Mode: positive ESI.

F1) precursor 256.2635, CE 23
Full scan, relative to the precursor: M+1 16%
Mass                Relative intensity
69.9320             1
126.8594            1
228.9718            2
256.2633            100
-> Tentative composition C16H34NO+. Eluted at 1.1 min.

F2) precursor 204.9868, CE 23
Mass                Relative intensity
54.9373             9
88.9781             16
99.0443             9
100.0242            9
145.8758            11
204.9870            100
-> Reads as inorganic or metal-containing ion. Eluted at 1.1 min.

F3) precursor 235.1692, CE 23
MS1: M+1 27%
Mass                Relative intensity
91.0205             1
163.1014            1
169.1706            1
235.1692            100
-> Tentative composition C15H23O2+. A better scan would help confirm this. Eluted at 1.1 min.

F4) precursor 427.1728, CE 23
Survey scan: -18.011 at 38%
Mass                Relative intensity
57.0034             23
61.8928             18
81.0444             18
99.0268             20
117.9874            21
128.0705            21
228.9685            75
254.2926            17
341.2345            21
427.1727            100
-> No formula scored well. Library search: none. Eluted at 1.1 min.

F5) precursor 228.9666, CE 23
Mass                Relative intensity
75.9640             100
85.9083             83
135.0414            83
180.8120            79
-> Reads as inorganic or metal-containing ion. Eluted at 1.2 min.

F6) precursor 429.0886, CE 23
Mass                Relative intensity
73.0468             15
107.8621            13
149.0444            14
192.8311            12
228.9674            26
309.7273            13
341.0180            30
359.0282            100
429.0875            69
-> Reads as siloxane background ion. Eluted at 1.2 min.

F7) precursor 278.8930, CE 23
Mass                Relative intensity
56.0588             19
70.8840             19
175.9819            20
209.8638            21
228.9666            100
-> Reads as inorganic or metal-containing ion. Eluted at 1.2 min.

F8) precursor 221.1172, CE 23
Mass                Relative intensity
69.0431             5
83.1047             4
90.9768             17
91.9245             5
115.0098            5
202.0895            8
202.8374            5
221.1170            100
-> Tentative composition C13H17O3+. May be an in-source fragment. Eluted at 1.2 min.

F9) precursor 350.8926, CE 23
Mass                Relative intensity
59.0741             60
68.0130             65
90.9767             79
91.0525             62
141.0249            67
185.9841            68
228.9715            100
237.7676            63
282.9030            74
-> Reads as inorganic or metal-containing ion. A better scan would help confirm this. Eluted at 1.3 min.

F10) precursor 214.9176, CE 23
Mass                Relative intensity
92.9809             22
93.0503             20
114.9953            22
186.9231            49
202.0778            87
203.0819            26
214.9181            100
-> Tentative composition C5HClNaO4S+. A better scan would help confirm this. Eluted at 1.3 min.

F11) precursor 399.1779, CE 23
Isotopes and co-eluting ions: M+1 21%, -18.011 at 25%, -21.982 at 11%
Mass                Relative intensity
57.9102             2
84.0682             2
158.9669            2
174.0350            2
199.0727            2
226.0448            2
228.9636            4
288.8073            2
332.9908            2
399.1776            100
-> Tentative composition C21H28NaO6+. This ion alone may not settle the call. Eluted at 1.3 min.

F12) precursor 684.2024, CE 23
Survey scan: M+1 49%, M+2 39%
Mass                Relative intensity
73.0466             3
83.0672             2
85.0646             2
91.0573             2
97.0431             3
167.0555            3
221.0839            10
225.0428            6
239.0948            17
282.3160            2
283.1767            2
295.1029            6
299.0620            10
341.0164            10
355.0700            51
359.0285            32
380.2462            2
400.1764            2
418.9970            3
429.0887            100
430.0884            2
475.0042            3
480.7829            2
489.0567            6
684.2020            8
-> Reads as siloxane background ion. Eluted at 1.3 min.

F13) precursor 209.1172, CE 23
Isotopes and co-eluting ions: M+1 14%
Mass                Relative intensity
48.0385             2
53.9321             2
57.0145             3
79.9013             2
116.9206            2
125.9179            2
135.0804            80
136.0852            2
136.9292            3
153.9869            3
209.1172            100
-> Tentative composition C12H17O3+. Eluted at 1.4 min.
Assigned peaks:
- 135.0804 = C9H11O+
- 209.1172 = precursor

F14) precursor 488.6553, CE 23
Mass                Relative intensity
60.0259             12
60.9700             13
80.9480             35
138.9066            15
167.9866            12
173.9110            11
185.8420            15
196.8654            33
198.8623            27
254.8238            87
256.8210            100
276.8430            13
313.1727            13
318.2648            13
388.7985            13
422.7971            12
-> Reads as inorganic or metal-containing ion. Eluted at 1.4 min.

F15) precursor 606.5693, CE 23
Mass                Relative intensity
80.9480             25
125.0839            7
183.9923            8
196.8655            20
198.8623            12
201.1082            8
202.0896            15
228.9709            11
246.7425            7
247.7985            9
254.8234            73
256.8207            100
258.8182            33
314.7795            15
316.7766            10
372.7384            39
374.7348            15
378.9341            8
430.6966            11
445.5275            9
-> Reads as inorganic or metal-containing ion. Eluted at 1.4 min.

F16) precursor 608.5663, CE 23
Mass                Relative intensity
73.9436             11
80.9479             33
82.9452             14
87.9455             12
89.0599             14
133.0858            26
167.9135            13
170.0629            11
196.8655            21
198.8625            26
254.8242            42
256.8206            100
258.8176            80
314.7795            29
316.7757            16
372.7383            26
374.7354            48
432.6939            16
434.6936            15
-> Reads as inorganic or metal-containing ion. Eluted at 1.5 min.

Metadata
Organism: Homo sapiens
Instrument: Thermo Orbitrap Exploris 240
Run details: treatment: mock infection; material: cultured fibroblast cells; strain: HFF-hTERT fibroblasts; time: 24 hours post infection; infection status: Uninfected; chromatography: Reversed phase; Phenomenex Kinetex C18 (100 x 2.1mm,2.6um)
Study: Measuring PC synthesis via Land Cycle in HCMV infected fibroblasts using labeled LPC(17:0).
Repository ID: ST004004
